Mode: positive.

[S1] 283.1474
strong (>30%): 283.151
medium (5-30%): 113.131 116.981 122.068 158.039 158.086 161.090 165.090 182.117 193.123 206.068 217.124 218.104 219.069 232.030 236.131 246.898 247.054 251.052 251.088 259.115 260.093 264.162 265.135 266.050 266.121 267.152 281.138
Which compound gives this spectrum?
Losses from the precursor: NH3 to 266.121, H2O to 265.135. By mass alone: 113.131 C8H17+. It comes off at 2.5 min.

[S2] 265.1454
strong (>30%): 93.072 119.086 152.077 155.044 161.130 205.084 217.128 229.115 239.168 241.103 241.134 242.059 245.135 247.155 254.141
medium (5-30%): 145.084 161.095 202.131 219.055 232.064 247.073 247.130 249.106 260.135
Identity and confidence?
Best ion formula, uncertain: C15H21O4+. This scan alone may not settle the call. Some main peaks are unassigned, so the spectrum may be mixed. It comes off at 4.8 min.

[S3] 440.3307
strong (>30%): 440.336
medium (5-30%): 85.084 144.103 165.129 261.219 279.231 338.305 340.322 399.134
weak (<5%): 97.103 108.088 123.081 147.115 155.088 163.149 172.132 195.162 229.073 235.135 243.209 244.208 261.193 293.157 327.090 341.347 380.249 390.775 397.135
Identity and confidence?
By mass alone: 163.149 C12H19+, 97.103 C7H13+. It comes off at 5.1 min.

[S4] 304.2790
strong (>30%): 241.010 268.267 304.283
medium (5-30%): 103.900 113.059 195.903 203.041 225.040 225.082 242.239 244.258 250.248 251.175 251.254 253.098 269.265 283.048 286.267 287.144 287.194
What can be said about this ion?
Losses from the precursor: H2O to 286.267, 3 H2O to 250.248, C2H4O2 to 244.258. It comes off at 5.0 min.

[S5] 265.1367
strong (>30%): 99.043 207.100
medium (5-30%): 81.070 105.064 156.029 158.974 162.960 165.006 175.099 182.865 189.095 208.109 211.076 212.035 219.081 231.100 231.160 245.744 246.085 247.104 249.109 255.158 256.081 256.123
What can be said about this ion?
By mass alone: 105.064 C3H9N2O2+, 81.070 C6H9+. It comes off at 2.7 min.

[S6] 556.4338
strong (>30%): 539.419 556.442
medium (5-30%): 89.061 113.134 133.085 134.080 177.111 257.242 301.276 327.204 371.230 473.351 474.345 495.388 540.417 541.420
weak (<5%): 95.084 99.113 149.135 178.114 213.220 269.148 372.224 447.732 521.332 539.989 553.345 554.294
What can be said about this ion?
By mass alone: 134.080 C5H12NO3+, 113.134 C8H17+, 89.061 C4H9O2+. Often a marker: 89.061 (polyethylene glycol unit); isomers are possible. It comes off at 6.6 min.

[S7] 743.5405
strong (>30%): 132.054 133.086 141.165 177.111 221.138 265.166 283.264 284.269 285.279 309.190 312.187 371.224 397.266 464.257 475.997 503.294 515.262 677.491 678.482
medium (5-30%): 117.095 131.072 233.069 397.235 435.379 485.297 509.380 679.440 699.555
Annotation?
Losses from the precursor: CO2 to 699.555. By mass alone: 141.165 C10H21+. It comes off at 7.2 min.

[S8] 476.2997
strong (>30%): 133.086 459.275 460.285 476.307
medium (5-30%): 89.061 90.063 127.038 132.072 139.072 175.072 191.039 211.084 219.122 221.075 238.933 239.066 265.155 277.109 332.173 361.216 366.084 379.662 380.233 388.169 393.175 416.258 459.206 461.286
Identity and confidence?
Losses from the precursor: NH3 to 459.275. By mass alone: 89.061 C4H9O2+. Often a marker: 89.061 (polyethylene glycol unit); isomers are possible. It comes off at 2.7 min.

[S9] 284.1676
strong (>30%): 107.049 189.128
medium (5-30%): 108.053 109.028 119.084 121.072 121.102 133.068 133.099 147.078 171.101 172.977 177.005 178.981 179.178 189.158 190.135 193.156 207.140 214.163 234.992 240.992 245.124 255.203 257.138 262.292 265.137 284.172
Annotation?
By mass alone: 121.102 C9H13+. Tentative formulas, best first: C15H26NO2S+ (score 0.10, explains 45%). It comes off at 4.3 min.

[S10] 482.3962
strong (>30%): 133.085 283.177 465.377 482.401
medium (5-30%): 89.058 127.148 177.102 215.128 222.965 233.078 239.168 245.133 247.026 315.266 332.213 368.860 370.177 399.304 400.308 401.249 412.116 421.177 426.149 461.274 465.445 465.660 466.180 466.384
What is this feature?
By mass alone: 127.148 C9H19+, 89.058 C4H9O2+. Often a marker: 89.058 (polyethylene glycol unit); isomers are possible. It comes off at 6.8 min.

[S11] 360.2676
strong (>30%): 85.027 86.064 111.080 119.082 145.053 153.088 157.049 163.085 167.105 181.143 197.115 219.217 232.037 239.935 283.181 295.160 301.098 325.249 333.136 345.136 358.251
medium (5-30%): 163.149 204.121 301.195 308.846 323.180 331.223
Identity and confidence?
Losses from the precursor: C3H9N to 301.195. By mass alone: 163.149 C12H19+. It comes off at 4.3 min.

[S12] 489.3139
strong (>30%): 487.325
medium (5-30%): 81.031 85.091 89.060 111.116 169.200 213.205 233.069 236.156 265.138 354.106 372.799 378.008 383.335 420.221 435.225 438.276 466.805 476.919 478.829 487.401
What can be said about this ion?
By mass alone: 111.116 C8H15+, 89.060 C4H9O2+. It comes off at 7.5 min.

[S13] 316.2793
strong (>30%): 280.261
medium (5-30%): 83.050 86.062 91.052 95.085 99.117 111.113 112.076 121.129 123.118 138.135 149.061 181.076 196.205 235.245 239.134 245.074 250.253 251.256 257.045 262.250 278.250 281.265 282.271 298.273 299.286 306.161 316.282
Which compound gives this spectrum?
By mass alone: 123.118 C9H15+, 99.117 C7H15+, 86.062 C4H8NO+. It comes off at 4.8 min.

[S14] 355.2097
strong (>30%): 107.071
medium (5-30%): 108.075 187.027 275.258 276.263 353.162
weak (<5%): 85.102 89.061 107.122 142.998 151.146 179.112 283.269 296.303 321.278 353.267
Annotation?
[M+H]+ of C16H34O6S; probably 2-(2-dodecoxyethoxy)ethyl hydrogen sulfate, CCCCCCCCCCCCOCCOCCOS(=O)(=O)O or a near isomer. Class: Organic sulfuric acids and derivatives. Confidence 0.73. It comes off at 6.0 min.
Ranked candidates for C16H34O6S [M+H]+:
- 0.73 2-(2-dodecoxyethoxy)ethyl hydrogen sulfate, CCCCCCCCCCCCOCCOCCOS(=O)(=O)O
- 0.27 something else
Fragment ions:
- m/z 85.102 C6H13+
- m/z 89.061 C4H9O2+
- m/z 107.071 C4H11O3+
- m/z 187.027 C4H11O6S+
- m/z 275.258 C16H35O3+

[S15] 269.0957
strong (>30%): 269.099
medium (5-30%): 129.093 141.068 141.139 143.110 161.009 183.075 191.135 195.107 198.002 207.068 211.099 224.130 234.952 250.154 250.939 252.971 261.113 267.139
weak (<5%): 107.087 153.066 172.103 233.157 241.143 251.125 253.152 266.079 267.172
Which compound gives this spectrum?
By mass alone: 107.087 C8H11+. It comes off at 3.5 min.

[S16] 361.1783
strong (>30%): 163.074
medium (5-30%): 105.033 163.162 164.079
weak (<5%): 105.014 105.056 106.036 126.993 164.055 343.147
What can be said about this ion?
Tentative formulas, best first: C16H29N2O5S+ (score 0.08, explains 71%). It comes off at 6.1 min.

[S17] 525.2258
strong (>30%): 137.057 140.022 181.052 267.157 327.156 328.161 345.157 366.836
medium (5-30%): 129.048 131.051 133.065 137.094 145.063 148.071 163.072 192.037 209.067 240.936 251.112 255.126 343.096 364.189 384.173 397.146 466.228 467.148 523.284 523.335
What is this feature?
Best ion formula, uncertain: C26H37O11+. This scan alone may not settle the call. Some main peaks are unassigned, so the spectrum may be mixed. It comes off at 3.0 min.

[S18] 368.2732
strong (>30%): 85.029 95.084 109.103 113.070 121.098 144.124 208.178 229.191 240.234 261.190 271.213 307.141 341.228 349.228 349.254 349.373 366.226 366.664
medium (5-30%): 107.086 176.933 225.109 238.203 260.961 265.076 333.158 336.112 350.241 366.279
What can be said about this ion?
By mass alone: 109.103 C8H13+, 107.086 C8H11+. It comes off at 5.0 min.

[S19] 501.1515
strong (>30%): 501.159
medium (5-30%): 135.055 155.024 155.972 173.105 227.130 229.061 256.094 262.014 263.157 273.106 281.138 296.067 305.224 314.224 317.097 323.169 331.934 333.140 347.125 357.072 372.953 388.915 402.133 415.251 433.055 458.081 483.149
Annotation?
Best ion formula, uncertain: C20H30NaO13+. Another ion of the same compound would help confirm this. Some main peaks are unassigned, so the spectrum may be mixed. It comes off at 2.2 min.

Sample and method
Species: Homo sapiens
Instrument: maXis
Time: Week 4
Material: skin swab, armpit
Method: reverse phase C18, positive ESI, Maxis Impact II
Clinical group: healthy
Study: Lululemon clothes study
